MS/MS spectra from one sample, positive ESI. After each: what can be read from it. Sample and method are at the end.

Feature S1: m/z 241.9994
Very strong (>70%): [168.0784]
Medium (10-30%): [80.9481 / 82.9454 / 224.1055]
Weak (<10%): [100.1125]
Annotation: Reads as inorganic or metal-containing ion. This scan alone may not settle the call. Estimated probability 0.78. RT = 35 s

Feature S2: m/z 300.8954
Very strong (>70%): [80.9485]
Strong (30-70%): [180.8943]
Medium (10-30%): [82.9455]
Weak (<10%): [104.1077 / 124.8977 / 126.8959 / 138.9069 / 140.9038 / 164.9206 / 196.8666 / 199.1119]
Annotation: Reads as inorganic or metal-containing ion. Estimated probability 0.80. RT = 36 s

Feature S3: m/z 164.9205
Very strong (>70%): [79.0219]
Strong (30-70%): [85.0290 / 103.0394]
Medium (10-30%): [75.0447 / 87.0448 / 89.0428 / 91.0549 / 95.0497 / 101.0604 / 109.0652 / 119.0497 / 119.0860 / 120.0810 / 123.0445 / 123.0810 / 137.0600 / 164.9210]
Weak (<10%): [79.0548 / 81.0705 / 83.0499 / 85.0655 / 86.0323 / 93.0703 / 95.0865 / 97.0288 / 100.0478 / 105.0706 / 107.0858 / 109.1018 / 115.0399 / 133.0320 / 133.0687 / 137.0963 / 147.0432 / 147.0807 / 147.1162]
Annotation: No confident formula. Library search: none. RT = 36 s

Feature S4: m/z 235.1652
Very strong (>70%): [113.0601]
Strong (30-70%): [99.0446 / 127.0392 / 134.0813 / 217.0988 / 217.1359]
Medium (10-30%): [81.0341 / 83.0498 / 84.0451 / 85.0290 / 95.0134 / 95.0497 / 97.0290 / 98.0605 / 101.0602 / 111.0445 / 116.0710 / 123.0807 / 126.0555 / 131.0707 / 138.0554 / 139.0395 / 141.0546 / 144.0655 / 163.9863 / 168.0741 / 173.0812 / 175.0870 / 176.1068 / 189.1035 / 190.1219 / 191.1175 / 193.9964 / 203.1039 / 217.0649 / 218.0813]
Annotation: Fragments with one fitting formula: 134.0813 C5H12NO3+, 131.0707 C6H11O3+, 116.0710 C5H10NO2+, 101.0602 C5H9O2+. No confident formula. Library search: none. RT = 37 s

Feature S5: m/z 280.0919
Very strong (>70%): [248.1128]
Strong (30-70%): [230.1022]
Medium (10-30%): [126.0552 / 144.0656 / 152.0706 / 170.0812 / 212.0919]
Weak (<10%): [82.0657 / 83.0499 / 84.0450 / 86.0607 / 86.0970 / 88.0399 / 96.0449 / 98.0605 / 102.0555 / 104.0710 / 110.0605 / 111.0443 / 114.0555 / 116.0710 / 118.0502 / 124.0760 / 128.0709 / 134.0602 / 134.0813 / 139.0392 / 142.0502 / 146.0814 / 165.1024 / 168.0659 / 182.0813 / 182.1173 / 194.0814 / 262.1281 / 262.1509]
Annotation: The ion is C8H20NNaO6P+. This scan alone may not settle the call. RT = 37 s

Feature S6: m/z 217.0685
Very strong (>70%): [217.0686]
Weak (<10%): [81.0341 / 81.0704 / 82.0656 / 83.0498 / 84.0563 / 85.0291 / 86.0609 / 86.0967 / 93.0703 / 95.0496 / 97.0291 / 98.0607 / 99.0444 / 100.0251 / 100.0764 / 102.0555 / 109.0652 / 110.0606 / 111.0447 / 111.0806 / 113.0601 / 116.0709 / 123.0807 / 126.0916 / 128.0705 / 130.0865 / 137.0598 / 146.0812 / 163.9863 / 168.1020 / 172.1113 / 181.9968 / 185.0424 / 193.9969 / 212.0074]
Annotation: Neutral losses: CH4O to 185.0424. Fragments with one fitting formula: 110.0606 C6H8NO+, 98.0607 C5H8NO+, 93.0703 C7H9+, 84.0563 C3H6N3+, 82.0656 C5H8N+, 81.0341 C5H5O+. No confident formula. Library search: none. RT = 37 s

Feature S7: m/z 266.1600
Very strong (>70%): [266.1609 [C11H24NO6+ (precursor)]]
Medium (10-30%): [103.0394 [C4H7O3+]]
Weak (<10%): [75.0447 [C3H7O2+] / 83.0497 [C5H7O+] / 84.0813 [C5H10N+] / 87.0445 [C4H7O2+] / 97.0289 / 101.0602 [C5H9O2+] / 104.1074 [C5H14NO+] / 111.0445 [C6H7O2+] / 124.0759 [C7H10NO+] / 126.0549 / 129.0547 [C6H9O3+] / 147.0652 [C6H11O4+] / 149.0628 / 156.0655 / 164.1435 / 175.0604 / 176.1067 [C11H14NO+ (H10O5 lost)] / 177.1147 / 180.1383 / 181.1464 / 188.1062 / 192.1017 / 194.1180 [C11H16NO2+ (H8O4 lost)] / 198.1126 [C10H16NO3+ (CH8O3 lost)] / 206.1178 / 206.1542 / 220.1333 / 222.1128 / 222.1855 / 234.0931 / 234.1179 / 248.0910 / 248.1295 / 248.1656]
Annotation: Ion formula probably C11H24NO6+. This scan alone may not settle the call. Estimated probability 0.81. RT = 38 s

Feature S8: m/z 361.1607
Very strong (>70%): [361.1622 [C15H25N2O8+ (precursor)]]
Medium (10-30%): [269.1135 [C12H17N2O5+ (C3H8O3 lost)] / 328.1268 [C14H20N2O7+•]]
Weak (<10%): [83.0498 [C5H7O+] / 84.0452 [C4H6NO+] / 86.0969 [C5H12N+] / 95.0498 [C6H7O+] / 98.0606 [C5H8NO+] / 99.0447 [C5H7O2+] / 102.0554 [C4H8NO2+] / 110.0605 [C6H8NO+] / 111.0446 [C6H7O2+] / 127.0395 [C6H7O3+] / 128.0708 [C6H10NO2+] / 144.0659 [C6H10NO3+] / 152.0706 [C8H10NO2+] / 168.0656 [C8H10NO3+] / 180.0660 [C9H10NO3+] / 184.0846 [C8H12N2O3+•] / 185.0932 [C8H13N2O3+] / 213.0873 [C9H13N2O4+] / 233.0925 [C12H13N2O3+] / 244.1050 / 245.0898 / 255.0966 / 268.1053 [C12H16N2O5+•] / 287.1247 [C12H19N2O6+ (C3H6O2 lost)] / 293.1136 [C14H17N2O5+ (CH8O3 lost)] / 296.1006 [C13H16N2O6+•] / 297.1079 / 315.1188 [C13H19N2O7+ (C2H6O lost)] / 317.1344 [C13H21N2O7+ (C2H4O lost)] / 331.1507 [C14H23N2O7+ (CH2O lost)] / 343.1226 / 343.1673 / 346.1368]
Annotation: Likely formula C15H24N2O8 ([M+H]+, ion C15H25N2O8+). Estimated probability 0.83. RT = 39 s

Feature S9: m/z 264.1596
Very strong (>70%): [264.1596 [C15H22NO3+ (precursor)]]
Weak (<10%): [83.0496 [C5H7O+] / 84.0450 [C4H6NO+] / 85.0290 [C4H5O2+] / 86.0606 [C4H8NO+] / 100.0762 [C5H10NO+] / 111.0445 [C6H7O2+] / 126.0552 [C6H8NO2+] / 127.0394 [C6H7O3+] / 128.0708 [C6H10NO2+] / 129.0549 [C6H9O3+] / 138.0547 [C7H8NO2+] / 144.0654 [C6H10NO3+] / 154.0499 [C7H8NO3+] / 158.0965 [C11H12N+] / 159.1004 / 160.1123 [C11H14N+] / 162.0913 [C10H12NO+] / 169.0497 / 176.1067 [C11H14NO+ (C4H8O2 lost)] / 186.0916 [C12H12NO+ (C3H10O2 lost)] / 190.1227 [C12H16NO+ (C3H6O2 lost)] / 196.0606 / 196.0970 [C10H14NO3+ (C5H8 lost)] / 204.1020 [C12H14NO2+ (C3H8O lost)] / 204.1383 [C13H18NO+ (C2H4O2 lost)] / 214.1063 / 217.1058 / 218.1177 [C13H16NO2+ (C2H6O lost)] / 220.1334 [C13H18NO2+ (C2H4O lost)] / 232.0970 / 232.1172 / 232.1342 [C14H18NO2+ (CH4O lost)] / 246.1124 / 246.1307 / 246.1504 [C15H20NO2+ (H2O lost)]]
Annotation: Ion formula probably C15H22NO3+. Estimated probability 0.69. RT = 39 s

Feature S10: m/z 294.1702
Very strong (>70%): [294.1707 [C16H24NO4+ (precursor)]]
Weak (<10%): [82.0658 [C5H8N+] / 84.0813 [C5H10N+] / 96.0813 [C6H10N+] / 101.0603 [C5H9O2+] / 111.0446 [C6H7O2+] / 120.0810 [C8H10N+] / 124.0760 [C7H10NO+] / 124.1125 [C8H14N+] / 126.0550 [C6H8NO2+] / 128.0709 [C6H10NO2+] / 134.0966 [C9H12N+] / 136.0757 [C8H10NO+] / 152.0708 [C8H10NO2+] / 166.0866 [C9H12NO2+] / 194.1177 [C11H16NO2+] / 196.1332 [C11H18NO2+ (C5H6O2 lost)] / 202.1225 [C13H16NO+ (C3H8O3 lost)] / 206.1173 [C12H16NO2+ (C4H8O2 lost)] / 208.1330 [C12H18NO2+ (C4H6O2 lost)] / 216.1017 [C13H14NO2+ (C3H10O2 lost)] / 216.1377 / 220.1335 [C13H18NO2+ (C3H6O2 lost)] / 230.1540 [C15H20NO+ (CH2O2 + H2O lost)] / 234.1117 / 234.1493 [C14H20NO2+ (C2H4O2 lost)] / 244.1160 / 248.1272 / 248.1658 [C15H22NO2+ (CH2O2 lost)] / 258.1141 / 262.1061 / 262.1271 / 276.1255 / 276.1604 [C16H22NO3+ (H2O lost)] / 276.1965 / 277.1193]
Annotation: Ion formula probably C16H24NO4+. Estimated probability 0.54. RT = 40 s

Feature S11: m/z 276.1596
Very strong (>70%): [276.1599 [C16H22NO3+ (precursor)]]
Weak (<10%): [83.0497 [C5H7O+] / 84.0449 [C4H6NO+] / 85.0290 [C4H5O2+] / 86.0970 [C5H12N+] / 98.0605 [C5H8NO+] / 99.0444 [C5H7O2+] / 102.0556 [C4H8NO2+] / 104.1075 [C5H14NO+] / 110.0605 [C6H8NO+] / 120.0811 [C8H10N+] / 123.0443 [C7H7O2+] / 124.0760 [C7H10NO+] / 126.0553 [C6H8NO2+] / 127.0395 [C6H7O3+] / 138.0549 [C7H8NO2+] / 146.0962 [C10H12N+] / 152.0707 [C8H10NO2+] / 170.0817 [C8H12NO3+] / 183.0652 / 198.1281 [C14H16N+ (C2H6O3 lost)] / 202.1232 [C13H16NO+ (C3H6O2 lost)] / 206.1178 [C12H16NO2+ (C4H6O lost)] / 214.1593 [C15H20N+ (CH2O3 lost)] / 216.1032 [C13H14NO2+ (C3H8O lost)] / 216.1377 / 226.1073 / 230.1176 [C14H16NO2+ (C2H6O lost)] / 230.1544 [C15H20NO+ (CH2O2 lost)] / 232.1341 [C14H18NO2+ (C2H4O lost)] / 232.1699 [C15H22NO+ (CO2 lost)] / 241.1068 / 244.1166 / 244.1347 [C15H18NO2+ (CH4O lost)] / 258.1279 / 258.1537]
Annotation: The ion is C16H22NO3+. Estimated probability 0.98. RT = 41 s

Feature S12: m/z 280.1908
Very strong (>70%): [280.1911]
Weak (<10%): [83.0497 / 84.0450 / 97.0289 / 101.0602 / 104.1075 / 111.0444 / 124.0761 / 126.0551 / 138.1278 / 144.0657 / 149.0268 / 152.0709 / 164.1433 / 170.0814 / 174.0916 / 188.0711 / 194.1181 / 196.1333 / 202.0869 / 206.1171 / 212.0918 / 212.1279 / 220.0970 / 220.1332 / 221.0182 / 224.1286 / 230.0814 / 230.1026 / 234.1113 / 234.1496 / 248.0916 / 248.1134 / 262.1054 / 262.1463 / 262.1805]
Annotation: Ion formula probably C16H26NO3+. This scan alone may not settle the call. RT = 42 s

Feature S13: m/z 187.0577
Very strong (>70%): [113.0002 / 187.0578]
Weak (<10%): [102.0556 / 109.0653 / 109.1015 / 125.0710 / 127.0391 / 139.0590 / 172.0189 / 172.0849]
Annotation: Ion formula probably C6H12NaO5+. RT = 43 s

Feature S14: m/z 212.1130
Very strong (>70%): [85.0290 [C4H5O2+]]
Strong (30-70%): [91.0395 [C3H7O3+] / 97.0289 [C5H5O2+] / 127.0392 [C6H7O3+ (CH11NO3 lost)] / 145.0496 [C6H9O4+ (CH9NO2 lost)] / 163.0602 [C6H11O5+ (CH7NO lost)]]
Weak (<10%): [81.0341 / 87.0447 / 99.0446 [C5H7O2+] / 103.0393 / 109.0288 [C6H5O2+] / 115.0393 / 138.1278]
Annotation: [M+NH4]+ of C7H14O6; a weak lead is Methyl beta-galactoside, COC1OC(CO)C(O)C(O)C1O or something close to it. Likely class: Organooxygen compounds. Estimated probability 0.51. RT = 44 s.
Structure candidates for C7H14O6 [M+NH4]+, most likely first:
  Methyl beta-galactoside, COC1OC(CO)C(O)C(O)C1O: 0.51
  1-(5-hydroxy-4-methoxy-1,3-dioxan-2-yl)ethane-1,2-diol, COC1OC(C(O)CO)OCC1O: 0.11
  not listed: 0.38

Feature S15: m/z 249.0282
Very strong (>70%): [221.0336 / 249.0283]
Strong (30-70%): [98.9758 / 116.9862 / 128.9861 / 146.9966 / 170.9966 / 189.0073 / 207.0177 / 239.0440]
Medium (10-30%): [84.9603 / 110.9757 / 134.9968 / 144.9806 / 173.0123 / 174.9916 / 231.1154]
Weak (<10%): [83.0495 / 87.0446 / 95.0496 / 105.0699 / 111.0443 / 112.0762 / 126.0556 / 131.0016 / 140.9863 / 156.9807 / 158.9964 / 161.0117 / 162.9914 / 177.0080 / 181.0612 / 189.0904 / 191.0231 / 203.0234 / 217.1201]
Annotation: Reads as calcium adduct ion (CaC7H13O7+). Estimated probability 0.84. RT = 48 s

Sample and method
Source given for the study: environmental samples
Instrument: Q Exactive
Study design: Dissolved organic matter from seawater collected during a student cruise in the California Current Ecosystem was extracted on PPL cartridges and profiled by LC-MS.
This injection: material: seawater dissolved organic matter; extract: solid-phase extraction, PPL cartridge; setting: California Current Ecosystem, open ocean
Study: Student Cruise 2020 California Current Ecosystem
Keywords: DOM, Ocean, CCE
Repository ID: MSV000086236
